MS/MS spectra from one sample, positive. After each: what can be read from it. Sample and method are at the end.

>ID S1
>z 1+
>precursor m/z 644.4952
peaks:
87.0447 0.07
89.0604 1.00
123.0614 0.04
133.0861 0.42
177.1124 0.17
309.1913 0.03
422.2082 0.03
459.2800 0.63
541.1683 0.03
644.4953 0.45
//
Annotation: C32H70NO11+; most likely C32H66O11 as [M+NH4]+. No structure assigned. Likely class: Organooxygen compounds. Estimated probability 0.89. Retention time: 322 s.
Possible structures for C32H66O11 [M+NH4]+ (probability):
  CCCCCCCCCCCCOCCOCCOCCOCCOCCOCCOCCOCCOCCOCCO, p=0.37
  CC(C)CC(C)CC(CC(C)C)OCCOCCOCCOCCOCCOCCOCCOCCOCCOCCO, p=0.06
  CCCCCCCCCCC(C)OCCOCCOCCOCCOCCOCCOCCOCCOCCOCCO (in silico), p=0.04
  something else, p=0.53
Fragment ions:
  87.0447: C4H7O2+
  89.0604: C4H9O2+
  133.0861: C6H13O3+
  177.1124: C8H17O4+
  459.2800: C20H43O11+
  644.4953: C32H70NO11+ precursor

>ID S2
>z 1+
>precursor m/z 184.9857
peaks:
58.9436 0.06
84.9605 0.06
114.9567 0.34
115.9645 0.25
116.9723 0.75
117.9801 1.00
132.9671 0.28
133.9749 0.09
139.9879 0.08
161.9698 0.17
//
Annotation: Reads as inorganic or metal-containing ion. Estimated probability 0.80. Retention time: 322 s.

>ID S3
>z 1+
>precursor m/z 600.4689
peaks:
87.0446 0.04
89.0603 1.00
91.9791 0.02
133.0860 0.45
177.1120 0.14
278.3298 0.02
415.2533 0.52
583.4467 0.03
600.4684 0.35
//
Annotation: [M+NH4]+ of C30H62O10; probably Polidocanol, CCCCCCCCCCCCOCCOCCOCCOCCOCCOCCOCCOCCOCCO or a near isomer. Likely class: Organooxygen compounds. Estimated probability 0.85. Retention time: 322 s.
Possible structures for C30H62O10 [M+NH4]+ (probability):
  Polidocanol, CCCCCCCCCCCCOCCOCCOCCOCCOCCOCCOCCOCCOCCO, p=0.85
  something else, p=0.15
Fragment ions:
  87.0446: C4H7O2+
  89.0603: C4H9O2+
  133.0860: C6H13O3+
  177.1120: C8H17O4+
  415.2533: C18H39O10+
  600.4684: C30H66NO10+ precursor

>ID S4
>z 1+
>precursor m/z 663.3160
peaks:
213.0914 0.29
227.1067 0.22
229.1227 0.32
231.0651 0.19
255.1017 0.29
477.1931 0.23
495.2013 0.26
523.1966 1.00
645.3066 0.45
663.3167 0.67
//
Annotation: Best ion formula, uncertain: C38H47O10+. Estimated probability 0.58. Retention time: 325 s.
Fragment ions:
  213.0914: C14H13O2+
  227.1067: C15H15O2+
  229.1227: C15H17O2+
  231.0651: C13H11O4+
  255.1017: C16H15O3+
  477.1931: C28H29O7+
  495.2013: C28H31O8+
  523.1966: C29H31O9+
  645.3066: C38H45O9+ (loss of H2O)
  663.3167: C38H47O10+ precursor

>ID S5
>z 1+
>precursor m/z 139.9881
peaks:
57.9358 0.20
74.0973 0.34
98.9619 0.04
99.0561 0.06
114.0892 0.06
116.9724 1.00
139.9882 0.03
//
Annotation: Reads as inorganic or metal-containing ion. A better scan would help confirm this. Estimated probability 0.78. Retention time: 326 s.

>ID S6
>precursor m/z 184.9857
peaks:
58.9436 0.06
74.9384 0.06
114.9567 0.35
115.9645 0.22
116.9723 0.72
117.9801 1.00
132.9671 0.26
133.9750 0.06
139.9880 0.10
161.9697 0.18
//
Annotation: Reads as inorganic or metal-containing ion. Estimated probability 0.80. Retention time: 327 s.

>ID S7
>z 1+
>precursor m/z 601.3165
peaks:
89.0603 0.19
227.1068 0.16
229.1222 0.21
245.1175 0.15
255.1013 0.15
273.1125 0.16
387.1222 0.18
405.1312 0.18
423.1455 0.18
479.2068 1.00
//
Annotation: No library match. Formula candidates: C37H45O7+, score 0.38. By mass alone: 89.0603 C4H9O2+. Retention time: 327 s.

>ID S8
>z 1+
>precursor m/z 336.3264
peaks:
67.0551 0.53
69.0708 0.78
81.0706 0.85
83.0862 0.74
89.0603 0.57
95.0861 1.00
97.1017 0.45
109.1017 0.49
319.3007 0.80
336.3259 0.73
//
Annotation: Tentatively the lipid FA 22:2 amide (C22H41NO, [M+H]+). Estimated probability 0.61. Retention time: 328 s.
Fragment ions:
  67.0551: C5H7+
  69.0708: C5H9+
  81.0706: C6H9+
  83.0862: C6H11+
  95.0861: C7H11+
  97.1017: C7H13+
  109.1017: C8H13+
  319.3007: C22H39O+ (loss of NH3)
  336.3259: C22H42NO+ precursor

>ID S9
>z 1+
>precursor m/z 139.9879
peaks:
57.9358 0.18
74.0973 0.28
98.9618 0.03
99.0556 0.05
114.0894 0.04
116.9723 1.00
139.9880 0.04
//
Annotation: Reads as inorganic or metal-containing ion. A better scan would help confirm this. Estimated probability 0.78. Retention time: 329 s.

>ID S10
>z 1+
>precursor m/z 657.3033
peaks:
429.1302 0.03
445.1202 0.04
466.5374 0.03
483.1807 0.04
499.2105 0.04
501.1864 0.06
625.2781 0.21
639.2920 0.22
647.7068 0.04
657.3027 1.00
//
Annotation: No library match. No confident formula. Neutral losses: H2O to 639.2920, CH4O to 625.2781. Retention time: 329 s.

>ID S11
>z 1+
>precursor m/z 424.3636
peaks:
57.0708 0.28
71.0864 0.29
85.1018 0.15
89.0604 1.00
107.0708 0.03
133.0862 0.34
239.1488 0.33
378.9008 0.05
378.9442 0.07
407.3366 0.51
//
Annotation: [M+NH4]+ of C22H46O6; probably Laureth-5, CCCCCCCCCCCCOCCOCCOCCOCCOCCO or a near isomer. Likely class: Organooxygen compounds. Estimated probability 0.75. Retention time: 329 s.
Possible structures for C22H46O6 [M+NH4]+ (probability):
  Laureth-5, CCCCCCCCCCCCOCCOCCOCCOCCOCCO, p=0.75
  something else, p=0.25
Fragment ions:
  57.0708: C4H9+
  71.0864: C5H11+
  85.1018: C6H13+
  239.1488: C10H23O6+
  407.3366: C22H47O6+ (loss of NH3)

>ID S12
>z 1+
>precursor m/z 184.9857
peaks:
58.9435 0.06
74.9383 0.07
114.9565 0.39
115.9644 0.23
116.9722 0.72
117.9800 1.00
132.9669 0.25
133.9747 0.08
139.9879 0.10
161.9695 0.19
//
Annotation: Reads as inorganic or metal-containing ion. Estimated probability 0.80. Retention time: 329 s.

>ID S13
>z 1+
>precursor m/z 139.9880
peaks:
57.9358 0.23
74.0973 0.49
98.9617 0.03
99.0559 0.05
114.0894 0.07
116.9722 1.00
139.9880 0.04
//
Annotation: Reads as inorganic or metal-containing ion. A better scan would help confirm this. Estimated probability 0.78. Retention time: 331 s.

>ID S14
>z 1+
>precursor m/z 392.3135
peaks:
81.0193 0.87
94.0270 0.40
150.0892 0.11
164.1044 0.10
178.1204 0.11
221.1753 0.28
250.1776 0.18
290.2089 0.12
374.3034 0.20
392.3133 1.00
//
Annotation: Best ion formula, uncertain: C22H43NNaO3+. Estimated probability 0.66. Retention time: 332 s.
Fragment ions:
  94.0270: C3H5NNaO+
  150.0892: C7H13NNaO+
  164.1044: C8H15NNaO+
  178.1204: C9H17NNaO+
  250.1776: C13H25NNaO2+
  290.2089: C16H29NNaO2+
  374.3034: C22H41NNaO2+ (loss of H2O)
  392.3133: C22H43NNaO3+ precursor

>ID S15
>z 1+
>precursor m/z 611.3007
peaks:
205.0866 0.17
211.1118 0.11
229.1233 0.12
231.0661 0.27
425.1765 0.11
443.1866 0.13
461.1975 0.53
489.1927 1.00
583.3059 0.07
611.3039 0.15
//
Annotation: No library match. Formula candidates: C38H43O7+, score 0.38. Retention time: 335 s.

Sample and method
Source: Garcinia hanburyi
Acquired on: Q Exactive
Extract: ethyl acetate (100%)
Method: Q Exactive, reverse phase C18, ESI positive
Material: leaves
Data set: sdiv ecometabolomics toydataset
